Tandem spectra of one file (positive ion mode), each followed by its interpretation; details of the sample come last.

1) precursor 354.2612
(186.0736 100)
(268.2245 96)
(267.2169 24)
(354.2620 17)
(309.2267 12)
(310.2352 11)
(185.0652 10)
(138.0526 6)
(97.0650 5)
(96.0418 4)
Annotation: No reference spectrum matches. Ranked ion formulas (unconfirmed): C18H37NNaO4+ 0.09. It comes off at 8.1 min.

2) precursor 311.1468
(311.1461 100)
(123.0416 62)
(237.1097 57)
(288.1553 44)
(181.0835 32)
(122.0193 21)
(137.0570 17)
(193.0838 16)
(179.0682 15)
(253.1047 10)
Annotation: C14H24NaO6+; most likely C14H24O6 as [M+Na]+. No structure assigned. It comes off at 8.7 min.
Annotated peaks: 123.0416 C5H8NaO2+ | 137.0570 C6H10NaO2+ | 179.0682 C8H12NaO3+ | 181.0835 C8H14NaO3+ | 193.0838 C9H14NaO3+ | 237.1097 C11H18NaO4+ loss of C3H6O2 | 253.1047 C11H18NaO5+ loss of C3H6O | 311.1461 precursor

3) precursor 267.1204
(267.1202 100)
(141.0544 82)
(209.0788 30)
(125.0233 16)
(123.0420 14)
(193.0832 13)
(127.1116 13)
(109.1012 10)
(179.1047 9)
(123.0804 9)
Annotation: C12H20NaO5+; most likely C12H20O5 as [M+Na]+. No structure assigned. A better scan would help confirm this. It comes off at 8.4 min.
Annotated peaks: 109.1012 C8H13+ | 123.0420 C5H8NaO2+ | 123.0804 C8H11O+ | 125.0233 C6H5O3+ | 127.1116 C8H15O+ | 141.0544 C7H9O3+ | 179.1047 C9H16NaO2+ loss of C3H4O3 | 193.0832 C9H14NaO3+ loss of C3H6O2 | 209.0788 C9H14NaO4+ loss of C3H6O | 267.1202 precursor

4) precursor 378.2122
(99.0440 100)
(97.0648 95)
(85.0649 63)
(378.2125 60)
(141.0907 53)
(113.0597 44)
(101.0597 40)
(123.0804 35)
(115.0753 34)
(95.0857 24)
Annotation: Composition C17H32NO8+; not identified further. A better scan would help confirm this. It comes off at 8.6 min.
Annotated peaks: 85.0649 C5H9O+ | 95.0857 C7H11+ | 97.0648 C6H9O+ | 99.0440 C5H7O2+ | 101.0597 C5H9O2+ | 113.0597 C6H9O2+ | 115.0753 C6H11O2+ | 123.0804 C8H11O+ | 141.0907 C8H13O2+ | 378.2125 precursor
Chance of each structure for C17H28O8 [M+NH4]+: 0.20 C(OCC(COCC1CO1)(COCC1CO1)COCC1CO1)C1CO1 | 0.80 none of these

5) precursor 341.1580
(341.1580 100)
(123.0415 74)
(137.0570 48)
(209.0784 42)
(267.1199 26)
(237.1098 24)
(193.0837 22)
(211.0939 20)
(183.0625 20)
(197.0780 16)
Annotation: C15H26NaO7+; most likely C15H26O7 as [M+Na]+. No structure assigned. It comes off at 8.7 min.
Annotated peaks: 123.0415 C5H8NaO2+ | 137.0570 C6H10NaO2+ | 183.0625 C7H12NaO4+ | 193.0837 C9H14NaO3+ | 197.0780 C8H14NaO4+ | 209.0784 C9H14NaO4+ | 211.0939 C9H16NaO4+ | 237.1098 C11H18NaO4+ | 267.1199 C12H20NaO5+ loss of C3H6O2 | 341.1580 precursor

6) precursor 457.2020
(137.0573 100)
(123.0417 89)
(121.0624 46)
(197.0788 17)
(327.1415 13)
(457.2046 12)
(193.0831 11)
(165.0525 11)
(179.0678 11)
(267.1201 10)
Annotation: C20H34NaO10+; most likely C20H34O10 as [M+Na]+. No structure assigned. It comes off at 8.2 min.
Annotated peaks: 121.0624 C6H10NaO+ | 123.0417 C5H8NaO2+ | 137.0573 C6H10NaO2+ | 165.0525 C7H10NaO3+ | 179.0678 C8H12NaO3+ | 193.0831 C9H14NaO3+ | 197.0788 C8H14NaO4+ | 267.1201 C12H20NaO5+ | 327.1415 C14H24NaO7+ | 457.2046 precursor

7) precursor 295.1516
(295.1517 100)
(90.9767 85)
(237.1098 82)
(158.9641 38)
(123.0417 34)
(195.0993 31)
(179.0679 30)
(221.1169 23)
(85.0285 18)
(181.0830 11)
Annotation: Tentative composition C14H24NaO5+. It comes off at 8.1 min.
Annotated peaks: 85.0285 C4H5O2+ | 123.0417 C5H8NaO2+ | 179.0679 C8H12NaO3+ | 181.0830 C8H14NaO3+ | 195.0993 C9H16NaO3+ | 221.1169 C13H17O3+ loss of CH7NaO2 | 237.1098 C11H18NaO4+ loss of C3H6O | 295.1517 precursor

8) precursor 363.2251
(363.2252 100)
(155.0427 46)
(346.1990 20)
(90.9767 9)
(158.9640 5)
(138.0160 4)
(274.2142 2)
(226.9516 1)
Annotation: C18H32N2NaO4+; most likely C18H32N2O4 as [M+Na]+. No structure assigned. Likely class: Carboxylic acids and derivatives. Another ion of the same compound would help confirm this. It comes off at 8.3 min.
Annotated peaks: 138.0160 C4H5NNaO3+ | 155.0427 C4H8N2NaO3+ | 346.1990 C18H29NNaO4+ loss of NH3 | 363.2252 precursor

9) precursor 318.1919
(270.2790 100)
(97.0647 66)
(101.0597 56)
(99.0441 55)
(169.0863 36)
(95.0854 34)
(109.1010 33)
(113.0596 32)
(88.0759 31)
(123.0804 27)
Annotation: Tentative composition C15H28NO6+. It comes off at 8.7 min.
Annotated peaks: 95.0854 C7H11+ | 97.0647 C6H9O+ | 99.0441 C5H7O2+ | 101.0597 C5H9O2+ | 109.1010 C8H13+ | 113.0596 C6H9O2+ | 123.0804 C8H11O+ | 169.0863 C9H13O3+

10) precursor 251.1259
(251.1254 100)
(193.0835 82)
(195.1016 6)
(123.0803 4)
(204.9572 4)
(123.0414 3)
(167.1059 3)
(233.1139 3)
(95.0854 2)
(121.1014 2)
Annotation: C12H20NaO4+; most likely C12H20O4 as [M+Na]+. No structure assigned. It comes off at 8.4 min.
Annotated peaks: 123.0414 C5H8NaO2+ | 123.0803 C8H11O+ | 193.0835 C9H14NaO3+ loss of C3H6O | 195.1016 C11H15O3+ loss of CH5NaO | 251.1254 precursor

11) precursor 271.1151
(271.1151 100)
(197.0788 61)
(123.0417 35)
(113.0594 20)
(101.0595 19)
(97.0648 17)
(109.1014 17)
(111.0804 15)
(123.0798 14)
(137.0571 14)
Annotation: C11H20NaO6+; most likely C11H20O6 as [M+Na]+. No structure assigned. It comes off at 8.7 min.
Annotated peaks: 97.0648 C6H9O+ | 101.0595 C5H9O2+ | 109.1014 C8H13+ | 111.0804 C7H11O+ | 113.0594 C6H9O2+ | 123.0417 C5H8NaO2+ | 123.0798 C8H11O+ | 137.0571 C6H10NaO2+ | 197.0788 C8H14NaO4+ loss of C3H6O2 | 271.1151 precursor

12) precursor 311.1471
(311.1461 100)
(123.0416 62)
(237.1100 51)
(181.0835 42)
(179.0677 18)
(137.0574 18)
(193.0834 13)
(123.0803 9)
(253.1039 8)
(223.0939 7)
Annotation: C14H24NaO6+; most likely C14H24O6 as [M+Na]+. No structure assigned. It comes off at 8.3 min.
Annotated peaks: 123.0416 C5H8NaO2+ | 123.0803 C8H11O+ | 137.0574 C6H10NaO2+ | 179.0677 C8H12NaO3+ | 181.0835 C8H14NaO3+ | 193.0834 C9H14NaO3+ | 223.0939 C10H16NaO4+ loss of C4H8O2 | 237.1100 C11H18NaO4+ loss of C3H6O2 | 253.1039 C11H18NaO5+ loss of C3H6O | 311.1461 precursor

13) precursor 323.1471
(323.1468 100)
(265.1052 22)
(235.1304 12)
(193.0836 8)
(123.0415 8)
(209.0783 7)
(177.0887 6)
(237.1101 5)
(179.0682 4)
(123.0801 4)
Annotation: C15H24NaO6+; most likely C15H24O6 as [M+Na]+. No structure assigned. It comes off at 8.1 min.
Annotated peaks: 123.0415 C5H8NaO2+ | 123.0801 C8H11O+ | 177.0887 C9H14NaO2+ | 179.0682 C8H12NaO3+ | 193.0836 C9H14NaO3+ | 209.0783 C9H14NaO4+ | 235.1304 C12H20NaO3+ loss of C3H4O3 | 237.1101 C11H18NaO4+ loss of C4H6O2 | 265.1052 C12H18NaO5+ loss of C3H6O | 323.1468 precursor

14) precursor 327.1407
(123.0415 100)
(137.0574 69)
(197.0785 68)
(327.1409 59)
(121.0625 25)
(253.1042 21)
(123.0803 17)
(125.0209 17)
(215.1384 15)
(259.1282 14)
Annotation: C14H24NaO7+; most likely C14H24O7 as [M+Na]+. No structure assigned. It comes off at 8.7 min.
Annotated peaks: 121.0625 C6H10NaO+ | 123.0415 C5H8NaO2+ | 123.0803 C8H11O+ | 125.0209 C4H6NaO3+ | 137.0574 C6H10NaO2+ | 197.0785 C8H14NaO4+ | 253.1042 C11H18NaO5+ loss of C3H6O2 | 327.1409 precursor

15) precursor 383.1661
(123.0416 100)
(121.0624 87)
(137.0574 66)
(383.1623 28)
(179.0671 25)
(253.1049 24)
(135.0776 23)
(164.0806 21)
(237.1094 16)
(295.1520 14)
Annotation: C17H28NaO8+; most likely C17H28O8 as [M+Na]+. No structure assigned. It comes off at 8.5 min.
Annotated peaks: 121.0624 C6H10NaO+ | 123.0416 C5H8NaO2+ | 135.0776 C7H12NaO+ | 137.0574 C6H10NaO2+ | 179.0671 C8H12NaO3+ | 237.1094 C11H18NaO4+ | 253.1049 C11H18NaO5+ | 295.1520 C14H24NaO5+ loss of C3H4O3

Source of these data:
Organism: Escherichia coli
Instrument: Q Exactive
Preparation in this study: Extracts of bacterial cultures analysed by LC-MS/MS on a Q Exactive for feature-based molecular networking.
Sample: strain: Nissle
Title: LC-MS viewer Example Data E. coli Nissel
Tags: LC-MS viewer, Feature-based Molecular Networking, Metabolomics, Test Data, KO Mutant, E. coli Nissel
